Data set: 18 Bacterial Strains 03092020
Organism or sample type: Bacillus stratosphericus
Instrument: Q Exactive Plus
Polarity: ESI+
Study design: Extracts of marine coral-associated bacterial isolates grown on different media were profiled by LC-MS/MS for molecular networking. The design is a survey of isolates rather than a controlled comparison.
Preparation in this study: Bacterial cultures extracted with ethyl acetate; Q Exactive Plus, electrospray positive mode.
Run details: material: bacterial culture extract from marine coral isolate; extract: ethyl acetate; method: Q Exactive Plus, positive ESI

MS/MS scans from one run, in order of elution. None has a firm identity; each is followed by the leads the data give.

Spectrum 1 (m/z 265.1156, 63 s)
strong (>30%): 265.116 [C11H18N2NaO4+ (precursor)]
medium (5-30%): 136.062 182.042 [C6H9NNaO4+ (loss of C5H9N)] 221.126 [C10H18N2NaO2+ (loss of CO2)]
weak (<5%): 81.034 [C5H5O+] 81.070 [C6H9+] 87.044 [C4H7O2+] 89.060 [C4H9O2+] 93.070 [C7H9+] 107.879 108.042 [C4H7NNaO+] 108.996 120.081 [C8H10N+] 136.073 [C6H11NNaO+] 146.060 [C9H8NO+] 163.048 [C6H8N2NaO2+] 191.042 [C7H8N2NaO3+ (loss of C4H10O)]
Interpretation: Best ion formula, uncertain: C11H18N2NaO4+. Confidence 0.85.

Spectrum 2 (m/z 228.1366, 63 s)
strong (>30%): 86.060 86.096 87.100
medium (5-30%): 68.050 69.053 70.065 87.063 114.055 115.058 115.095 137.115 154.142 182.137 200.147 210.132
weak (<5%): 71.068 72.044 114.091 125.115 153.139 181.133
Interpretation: By mass alone: 86.096 C5H12N+, 86.060 C4H8NO+, 70.065 C4H8N+, 68.050 C4H6N+. No formula scored well. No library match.

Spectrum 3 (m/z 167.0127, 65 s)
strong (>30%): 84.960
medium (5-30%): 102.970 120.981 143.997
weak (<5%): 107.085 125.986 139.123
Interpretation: Likely inorganic or metal-containing ion. Confidence 0.80.

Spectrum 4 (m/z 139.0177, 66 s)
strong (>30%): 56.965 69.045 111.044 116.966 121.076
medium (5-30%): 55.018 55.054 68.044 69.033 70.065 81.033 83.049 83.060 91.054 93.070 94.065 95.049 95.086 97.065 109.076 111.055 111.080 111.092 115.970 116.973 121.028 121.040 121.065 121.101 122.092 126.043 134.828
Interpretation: By mass alone: 55.054 C4H7+. No formula scored well. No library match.

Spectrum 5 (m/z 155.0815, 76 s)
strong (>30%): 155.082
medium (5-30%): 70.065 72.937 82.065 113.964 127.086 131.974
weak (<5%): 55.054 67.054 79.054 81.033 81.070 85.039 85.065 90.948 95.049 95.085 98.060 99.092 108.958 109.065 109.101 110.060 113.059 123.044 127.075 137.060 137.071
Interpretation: The ion is C7H11N2O2+.

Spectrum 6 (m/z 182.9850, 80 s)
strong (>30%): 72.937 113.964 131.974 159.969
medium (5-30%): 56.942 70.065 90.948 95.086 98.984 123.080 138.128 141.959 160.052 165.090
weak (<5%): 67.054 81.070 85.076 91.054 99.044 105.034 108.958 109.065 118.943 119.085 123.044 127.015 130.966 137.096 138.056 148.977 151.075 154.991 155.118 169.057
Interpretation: Likely inorganic or metal-containing ion. A better scan would help confirm this. Confidence 0.78.

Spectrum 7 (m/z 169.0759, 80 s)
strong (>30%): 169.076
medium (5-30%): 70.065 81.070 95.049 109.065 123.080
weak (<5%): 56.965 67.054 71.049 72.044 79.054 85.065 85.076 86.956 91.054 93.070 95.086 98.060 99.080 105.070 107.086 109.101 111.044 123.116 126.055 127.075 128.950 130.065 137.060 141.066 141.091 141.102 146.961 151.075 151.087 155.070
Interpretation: Best ion formula, uncertain: C11H9N2+. The call may need more than this one scan.

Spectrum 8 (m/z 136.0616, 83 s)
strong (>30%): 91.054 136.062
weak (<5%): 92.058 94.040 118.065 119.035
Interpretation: The ion is C5H6N5+.
